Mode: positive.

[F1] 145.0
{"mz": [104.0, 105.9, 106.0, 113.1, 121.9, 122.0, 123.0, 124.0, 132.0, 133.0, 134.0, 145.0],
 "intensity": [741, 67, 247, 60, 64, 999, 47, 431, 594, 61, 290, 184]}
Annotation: Reads as inorganic or metal-containing ion. Retention 659 s.

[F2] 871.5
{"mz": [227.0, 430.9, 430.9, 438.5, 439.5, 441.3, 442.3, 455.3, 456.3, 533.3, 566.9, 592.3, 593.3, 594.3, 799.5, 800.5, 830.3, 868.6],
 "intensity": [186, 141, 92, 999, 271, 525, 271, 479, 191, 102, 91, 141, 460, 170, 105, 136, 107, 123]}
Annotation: Ion formula probably C50H80O10P+. The call may need more than this one scan. Retention 665 s.

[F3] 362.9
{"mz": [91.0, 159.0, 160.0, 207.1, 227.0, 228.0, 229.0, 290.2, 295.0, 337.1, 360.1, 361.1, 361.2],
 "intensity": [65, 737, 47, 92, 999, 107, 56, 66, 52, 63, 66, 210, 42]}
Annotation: Reads as inorganic or metal-containing ion. Retention 695 s.

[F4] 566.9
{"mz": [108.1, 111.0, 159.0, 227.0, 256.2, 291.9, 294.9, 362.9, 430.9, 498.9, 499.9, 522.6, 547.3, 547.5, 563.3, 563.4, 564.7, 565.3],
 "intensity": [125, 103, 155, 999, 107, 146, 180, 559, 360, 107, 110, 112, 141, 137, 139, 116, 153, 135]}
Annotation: Reads as inorganic or metal-containing ion. A better scan would help confirm this. Retention 695 s.

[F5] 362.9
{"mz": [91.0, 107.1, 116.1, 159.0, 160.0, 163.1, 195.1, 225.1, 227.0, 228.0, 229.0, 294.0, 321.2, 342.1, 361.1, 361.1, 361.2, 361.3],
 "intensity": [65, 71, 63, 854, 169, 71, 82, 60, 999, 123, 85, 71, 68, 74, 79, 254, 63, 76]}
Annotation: Reads as inorganic or metal-containing ion. Retention 696 s.

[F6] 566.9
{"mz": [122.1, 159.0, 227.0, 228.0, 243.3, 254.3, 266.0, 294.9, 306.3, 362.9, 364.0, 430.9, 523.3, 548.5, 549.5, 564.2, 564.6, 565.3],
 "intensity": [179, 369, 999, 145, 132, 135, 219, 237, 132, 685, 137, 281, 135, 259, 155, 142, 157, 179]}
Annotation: Reads as inorganic or metal-containing ion. A better scan would help confirm this. Retention 729 s.

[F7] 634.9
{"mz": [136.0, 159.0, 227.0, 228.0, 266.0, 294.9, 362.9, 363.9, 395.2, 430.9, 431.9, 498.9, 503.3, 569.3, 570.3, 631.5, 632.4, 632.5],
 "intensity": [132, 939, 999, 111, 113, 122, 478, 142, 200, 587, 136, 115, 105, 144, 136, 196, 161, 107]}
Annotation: Reads as inorganic or metal-containing ion. A better scan would help confirm this. Retention 740 s.

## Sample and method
Species: Cyanobacteria
Acquired on: maXis
Preparation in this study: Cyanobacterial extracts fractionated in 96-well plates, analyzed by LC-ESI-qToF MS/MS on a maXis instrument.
Sample metadata: method: LC-ESI-qToF MS/MS, maXis
Project: Cyanobacteria
Accession: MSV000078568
